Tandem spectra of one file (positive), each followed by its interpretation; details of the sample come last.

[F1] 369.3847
121.065(30)
283.264(26)
324.327(999) (C21H42NO+ (C2H7N lost))
325.330(140)
326.335(27)
350.347(27)
369.385(132) (C23H49N2O+ precursor)
Annotation: Likely Stearamidopropyl dimethylamine, CCCCCCCCCCCCCCCCCC(=O)NCCCN(C)C or a close isomer (C23H48N2O, [M+H]+). Likely class: Fatty Acyls. RT = 521 s.
Ranked candidates for C23H48N2O [M+H]+: 0.80 Stearamidopropyl dimethylamine, CCCCCCCCCCCCCCCCCC(=O)NCCCN(C)C | 0.20 none of these

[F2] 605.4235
177.110(47)
261.224(48) (C18H29O+)
305.246(40)
605.425(999) (C30H62NaO10+ precursor)
Annotation: Likely Polidocanol, CCCCCCCCCCCCOCCOCCOCCOCCOCCOCCOCCOCCOCCO or a close isomer (C30H62O10, [M+Na]+). This scan alone may not settle the call. RT = 524 s.
Ranked candidates for C30H62O10 [M+Na]+: 0.80 Polidocanol, CCCCCCCCCCCCOCCOCCOCCOCCOCCOCCOCCOCCOCCO | 0.20 none of these

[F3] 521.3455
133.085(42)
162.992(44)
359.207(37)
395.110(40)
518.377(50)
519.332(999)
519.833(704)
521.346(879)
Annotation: C28H50NaO7+; most likely C28H50O7 as [M+Na]+. No structure assigned. RT = 532 s

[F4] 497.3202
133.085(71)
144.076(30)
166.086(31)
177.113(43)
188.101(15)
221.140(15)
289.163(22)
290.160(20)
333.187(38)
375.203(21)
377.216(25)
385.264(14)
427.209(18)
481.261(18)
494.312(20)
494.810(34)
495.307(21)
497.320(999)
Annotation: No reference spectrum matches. Candidate ion formulas, none certain: C26H45N2O7+ (score 0.10, explains 68%). RT = 534 s

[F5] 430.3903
311.295(999) (C20H39O2+ (C5H13NO2 lost))
312.299(239)
313.299(21)
430.388(102) (C25H52NO4+ precursor)
Annotation: Tentatively bis(2-hydroxyethyl)-methyl-(2-octadecanoyloxyethyl)azanium, CCCCCCCCCCCCCCCCCC(=O)OCC[N+](C)(CCO)CCO or a related isomer (C25H52NO4, [M]+). RT = 536 s.
Ranked candidates: 0.62 bis(2-hydroxyethyl)-methyl-(2-octadecanoyloxyethyl)azanium, CCCCCCCCCCCCCCCCCC(=O)OCC[N+](C)(CCO)CCO as [M]+ | 0.04 2-(2-prop-2-enoxyethoxy)ethyl octadecanoate, C=CCOCCOCCOC(=O)CCCCCCCCCCCCCCCCC as [M+NH4]+ | 0.03 2-[2-[2-(methylamino)ethoxy]ethoxy]ethyl octadecanoate, CCCCCCCCCCCCCCCCCC(=O)OCCOCCOCCNC as [M+H]+ | 0.31 none of these

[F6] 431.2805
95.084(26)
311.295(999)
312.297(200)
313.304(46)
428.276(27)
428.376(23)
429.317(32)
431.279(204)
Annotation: Tentative composition C26H39O5+. This scan alone may not settle the call. RT = 539 s

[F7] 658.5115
133.086(999)
134.090(155)
175.096(190) (C8H15O4+)
177.112(740)
183.211(363) (C13H27+)
184.211(131)
221.139(168) (C10H21O5+)
227.234(121) (C15H31O+)
265.163(127) (C12H25O6+)
271.263(245) (C17H35O2+)
283.174(101) (C12H27O7+)
309.188(89) (C14H29O7+)
315.291(115) (C19H39O3+)
327.205(87)
459.277(170) (C20H43O11+ (C13H29N lost))
641.482(248) (C33H69O11+ (NH3 lost))
642.487(140)
658.509(292) (C33H72NO11+ precursor)
Annotation: Tentatively C13-Alcohol-10-ethoxylate, CCCCCCCCCCCCCOCCOCCOCCOCCOCCOCCOCCOCCOCCOCCO or a related isomer (C33H68O11, [M+NH4]+). Likely class: Organooxygen compounds. RT = 546 s.
Ranked candidates for C33H68O11 [M+NH4]+: 0.41 C13-Alcohol-10-ethoxylate, CCCCCCCCCCCCCOCCOCCOCCOCCOCCOCCOCCOCCOCCOCCO | 0.04 CC(C)CCCCCCCCCCOCCOCCOCCOCCOCCOCCOCCOCCOCCOCCO | 0.55 none of these

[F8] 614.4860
89.058(94) (C4H9O2+)
117.089(123) (C6H13O2+)
127.148(86) (C9H19+)
131.070(69) (C6H11O3+)
133.086(999)
134.087(92)
177.113(617)
178.118(72)
183.210(211) (C13H27+)
221.138(142) (C10H21O5+)
227.236(126) (C15H31O+)
265.164(99) (C12H25O6+)
271.263(134) (C17H35O2+)
315.289(179) (C19H39O3+)
415.253(232) (C18H39O10+ (C13H29N lost))
597.454(320) (C31H65O10+ (NH3 lost))
598.456(113)
614.480(149) (C31H68NO10+ precursor)
Annotation: Tentatively CCCCCCCCCCCCCOCCOCCOCCOCCOCCOCCOCCOCCOCCO or a related isomer (C31H64O10, [M+NH4]+). Likely class: Organooxygen compounds. RT = 548 s.
Ranked candidates for C31H64O10 [M+NH4]+: 0.37 CCCCCCCCCCCCCOCCOCCOCCOCCOCCOCCOCCOCCOCCO | 0.06 CC(C)CCCCCCCCCCOCCOCCOCCOCCOCCOCCOCCOCCOCCO | 0.04 CCCCCCCCCCC(C)COCCOCCOCCOCCOCCOCCOCCOCCOCCO | 0.53 none of these

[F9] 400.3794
311.295(999) (C20H39O2+ (C4H11NO lost))
312.298(216)
313.301(44)
400.380(105) (C24H50NO3+ precursor)
Annotation: Tentatively 2-hydroxyethyl-dimethyl-(2-octadecanoyloxyethyl)azanium, CCCCCCCCCCCCCCCCCC(=O)OCC[N+](C)(C)CCO or a related isomer (C24H50NO3, [M]+). RT = 548 s.
Ranked candidates for C24H50NO3 [M]+: 0.59 2-hydroxyethyl-dimethyl-(2-octadecanoyloxyethyl)azanium, CCCCCCCCCCCCCCCCCC(=O)OCC[N+](C)(C)CCO | 0.41 none of these

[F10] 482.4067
127.149(62) (C9H19+)
133.086(999)
134.088(136)
135.085(52)
177.113(461)
178.116(57)
183.209(217) (C13H27+)
195.122(119) (C8H19O5+)
221.137(105)
227.238(52) (C15H31O+)
239.148(171) (C10H23O6+)
271.265(65)
272.261(57)
283.175(389) (C12H27O7+ (C13H29N lost))
284.182(115)
315.291(49)
465.378(305) (C25H53O7+ (NH3 lost))
480.315(59)
Annotation: C25H56NO7+; most likely C25H52O7 as [M+NH4]+. No structure assigned. RT = 554 s.
Ranked candidates for C25H52O7 [M+NH4]+: 0.24 CCCCCCCCCCCCCOCCOCCOCCOCCOCCOCCO | 0.08 CCCCCCCCCCCC(C)OCCOCCOCCOCCOCCOCCO (in silico) | 0.68 none of these

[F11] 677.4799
177.113(33)
178.117(12)
283.264(60) (C18H35O2+)
284.271(15)
677.481(999) (C34H70NaO11+ precursor)
Annotation: Tentatively CCCCCCCCCCCCCCOCCOCCOCCOCCOCCOCCOCCOCCOCCOCCO or a related isomer (C34H70O11, [M+Na]+). Likely class: Organooxygen compounds. This ion alone may not settle the call. RT = 572 s

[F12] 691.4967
133.085(50)
144.078(42)
177.109(34)
188.098(36)
265.164(33) (C12H25O6+)
377.216(44)
421.231(33)
485.357(49)
691.497(999) (C35H72NaO11+ precursor)
Annotation: C35H72NaO11+; most likely C35H72O11 as [M+Na]+. No structure assigned. This scan alone may not settle the call. RT = 596 s.
Ranked candidates for C35H72O11 [M+Na]+: 0.32 CCCCCCCCCCCCCCCOCCOCCOCCOCCOCCOCCOCCOCCOCCOCCO | 0.06 CCCCCCCCCCCCCOCCOCCOCCOCCOCCOCCOCCOCCOCCOCCOCC | 0.03 CCCCCCCCCCCCOCC(C)OCC(C)OCC(C)OCCOCCOCCOCCOCCOCCOCCO | 0.59 none of these

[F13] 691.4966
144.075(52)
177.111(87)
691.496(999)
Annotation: C35H72NaO11+; most likely C35H72O11 as [M+Na]+. No structure assigned. This ion alone may not settle the call. RT = 597 s

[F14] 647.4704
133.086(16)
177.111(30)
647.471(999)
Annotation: C33H68NaO10+; most likely C33H68O10 as [M+Na]+. No structure assigned. This scan alone may not settle the call. RT = 598 s.
Ranked candidates for C33H68O10 [M+Na]+: 0.17 CCCCCCCCCCCCCCCOCCOCCOCCOCCOCCOCCOCCOCCOCCO | 0.07 CCCCCCCCCCCCOCC(C)OCC(C)OCC(C)OCCOCCOCCOCCOCCOCCO | 0.06 CCCCCCCCCCCCCOCCOCCOCCOCCOCCOCCOCCOCCOCCOCC | 0.70 none of these

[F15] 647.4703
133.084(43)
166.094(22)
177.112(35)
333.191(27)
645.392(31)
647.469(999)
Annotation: Tentative composition C33H68NaO10+. This scan alone may not settle the call. RT = 600 s

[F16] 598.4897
97.103(91)
133.085(991)
134.090(81)
161.117(83) (C8H17O3+)
177.112(999)
211.242(196) (C15H31+)
221.137(203)
222.147(69) (C13H20NO2+)
239.146(131) (C17H19O+)
255.270(74) (C17H35O+)
265.163(100) (C12H25O6+)
299.293(116) (C19H39O2+)
327.204(82)
343.318(117)
371.229(273) (C16H35O9+)
372.232(101)
581.461(316) (C31H65O9+ (NH3 lost))
582.464(107)
Annotation: Tentatively CCCCCCCCCCCCCCCOCCOCCOCCOCCOCCOCCOCCOCCO or a related isomer (C31H64O9, [M+NH4]+). Likely class: Organooxygen compounds. RT = 604 s.
Ranked candidates for C31H64O9 [M+NH4]+: 0.41 CCCCCCCCCCCCCCCOCCOCCOCCOCCOCCOCCOCCOCCO | 0.59 none of these

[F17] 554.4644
89.061(67)
117.095(76)
133.086(999)
134.089(73)
135.104(113)
155.179(143) (C11H23+)
177.112(567)
195.125(70)
211.240(150) (C15H31+)
221.140(107)
239.150(112) (C10H23O6+)
265.163(69) (C12H25O6+)
283.176(129) (C12H27O7+)
299.295(164) (C19H39O2+)
327.201(465) (C14H31O8+)
328.210(84)
537.435(348) (C29H61O8+ (NH3 lost))
538.437(87)
Annotation: Tentatively CCCCCCCCCCCCCCCOCCOCCOCCOCCOCCOCCOCCO or a related isomer (C29H60O8, [M+NH4]+). Likely class: Organooxygen compounds. RT = 607 s.
Ranked candidates for C29H60O8 [M+NH4]+: 0.55 CCCCCCCCCCCCCCCOCCOCCOCCOCCOCCOCCOCCO | 0.45 none of these

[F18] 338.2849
106.064(9)
134.096(399) (C9H12N+)
135.099(42)
210.127(9)
226.157(13)
256.267(17)
266.191(40) (C19H24N+ (*C(C)(C)c1ccc(Nc2ccc(C(C)(C)C)cc2)cc1))
267.198(83)
268.201(12)
338.284(999) (C24H36N+ precursor)
Annotation: Likely CC(C)(C)CC(C)(C)c1ccc(Nc2ccc(C(C)(C)C)cc2)cc1 (C24H35N, [M+H]+). Likely class: Benzene and substituted derivatives. RT = 662 s.
Ranked candidates for C24H35N [M+H]+: 0.75 CC(C)(C)CC(C)(C)c1ccc(Nc2ccc(C(C)(C)C)cc2)cc1 | 0.25 none of these

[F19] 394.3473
134.097(142) (C9H12N+)
135.096(31)
251.167(17)
322.253(148) (C23H32N+ (C5H12 lost))
323.259(81)
394.347(999) (C28H44N+ precursor)
Annotation: Tentatively DODPA, CC(C)(C)CC(C)(C)c1ccc(Nc2ccc(C(C)(C)CC(C)(C)C)cc2)cc1 (C28H43N, [M+H]+). Likely class: Benzene and substituted derivatives. RT = 721 s.
Ranked candidates for C28H43N [M+H]+: 0.70 DODPA, CC(C)(C)CC(C)(C)c1ccc(Nc2ccc(C(C)(C)CC(C)(C)C)cc2)cc1 | 0.12 CCCCCC(C)(C)c1ccc(Nc2ccc(C(C)(C)CCCCC)cc2)cc1 | 0.04 CCC(C)(C)C(C)(C)c1ccc(Nc2ccc(C(C)(C)C(C)(C)CC)cc2)cc1 | 0.14 none of these

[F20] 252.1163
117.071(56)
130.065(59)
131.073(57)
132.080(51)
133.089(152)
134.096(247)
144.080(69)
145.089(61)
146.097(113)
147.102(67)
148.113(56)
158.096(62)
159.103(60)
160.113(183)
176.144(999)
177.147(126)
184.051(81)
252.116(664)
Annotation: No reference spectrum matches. Candidate ion formulas, none certain: C12H18N3OS+ (score 0.28, explains 86%). RT = 854 s

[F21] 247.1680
107.060(74) (C6H7N2+ (C6H12N4 lost))
124.087(999) (C6H10N3+ (C6H9N3 lost))
125.089(76)
148.087(340) (C8H10N3+ (C4H9N3 lost))
149.089(28)
165.114(126) (C8H13N4+ (C4H6N2 lost))
189.115(39)
Annotation: Tentative composition C12H19N6+. RT = 856 s

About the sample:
Organism listed for the study: Homo sapiens
MS platform: maXis
Health: no asthma
Material: child mattress dust
Dataset: Mattress Dust
Repository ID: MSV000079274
